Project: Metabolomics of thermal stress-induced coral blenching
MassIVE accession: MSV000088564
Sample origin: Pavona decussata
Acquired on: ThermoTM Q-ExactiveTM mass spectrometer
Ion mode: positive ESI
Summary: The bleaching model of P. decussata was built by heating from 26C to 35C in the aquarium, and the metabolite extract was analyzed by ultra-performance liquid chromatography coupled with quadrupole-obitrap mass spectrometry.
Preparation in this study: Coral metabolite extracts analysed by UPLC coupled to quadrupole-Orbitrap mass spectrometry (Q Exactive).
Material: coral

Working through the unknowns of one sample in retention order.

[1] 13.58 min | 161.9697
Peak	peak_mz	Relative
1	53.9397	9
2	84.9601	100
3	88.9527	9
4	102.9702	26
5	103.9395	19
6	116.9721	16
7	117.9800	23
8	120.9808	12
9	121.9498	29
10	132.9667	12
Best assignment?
Reads as inorganic or metal-containing ion.

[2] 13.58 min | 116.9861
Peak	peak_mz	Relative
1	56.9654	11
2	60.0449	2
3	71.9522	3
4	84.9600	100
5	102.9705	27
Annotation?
Reads as inorganic or metal-containing ion.

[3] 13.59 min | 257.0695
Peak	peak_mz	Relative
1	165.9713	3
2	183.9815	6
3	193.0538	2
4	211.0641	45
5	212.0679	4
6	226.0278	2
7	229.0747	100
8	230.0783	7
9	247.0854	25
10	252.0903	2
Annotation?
Mass differences fit CO to 229.0747, CH2O2 to 211.0641. Tentative formulas, best first: C11H14ClN2O3+ (score 0.20, explains 52%).

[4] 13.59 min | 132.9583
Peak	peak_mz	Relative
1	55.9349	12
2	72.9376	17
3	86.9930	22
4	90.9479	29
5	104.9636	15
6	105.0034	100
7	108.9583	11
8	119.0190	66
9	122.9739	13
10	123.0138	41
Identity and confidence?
Mass differences fit CO to 104.9636, C2H2O to 90.9479, C2H4O2 to 72.9376.

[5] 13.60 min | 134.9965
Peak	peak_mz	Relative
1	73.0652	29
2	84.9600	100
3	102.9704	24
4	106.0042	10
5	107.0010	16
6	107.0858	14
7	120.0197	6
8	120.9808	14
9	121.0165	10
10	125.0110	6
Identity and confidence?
Reads as metal adduct ion.

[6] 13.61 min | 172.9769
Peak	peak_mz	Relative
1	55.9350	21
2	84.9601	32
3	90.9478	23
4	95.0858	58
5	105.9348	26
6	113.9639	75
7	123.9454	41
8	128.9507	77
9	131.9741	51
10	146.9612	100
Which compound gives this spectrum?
Reads as inorganic or metal-containing ion.

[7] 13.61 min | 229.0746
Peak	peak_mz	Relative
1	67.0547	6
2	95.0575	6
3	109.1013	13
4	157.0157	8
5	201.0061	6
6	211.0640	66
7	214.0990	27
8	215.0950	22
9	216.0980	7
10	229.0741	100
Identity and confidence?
Mass differences fit H2O to 211.0640. By mass alone: 109.1013 C8H13+, 67.0547 C5H7+.

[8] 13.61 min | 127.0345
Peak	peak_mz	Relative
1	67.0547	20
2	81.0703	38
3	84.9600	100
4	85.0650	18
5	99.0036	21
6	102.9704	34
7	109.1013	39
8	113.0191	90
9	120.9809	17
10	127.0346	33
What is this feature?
Mass differences fit C2H4 to 99.0036. By mass alone: 67.0547 C5H7+.
